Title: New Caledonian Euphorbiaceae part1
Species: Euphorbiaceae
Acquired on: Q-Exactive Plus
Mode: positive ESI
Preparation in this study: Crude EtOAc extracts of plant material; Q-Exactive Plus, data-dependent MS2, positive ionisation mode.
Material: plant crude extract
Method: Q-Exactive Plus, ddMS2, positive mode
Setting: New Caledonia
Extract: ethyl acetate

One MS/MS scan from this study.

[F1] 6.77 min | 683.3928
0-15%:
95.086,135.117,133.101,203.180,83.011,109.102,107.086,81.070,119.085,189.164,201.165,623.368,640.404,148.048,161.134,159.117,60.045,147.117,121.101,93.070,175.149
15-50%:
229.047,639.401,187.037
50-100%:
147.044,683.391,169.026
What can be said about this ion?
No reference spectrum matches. Formula: undetermined. Low-mass fragments fit 109.102 C8H13+, 107.086 C8H11+, 95.086 C7H11+, 81.070 C6H9+.
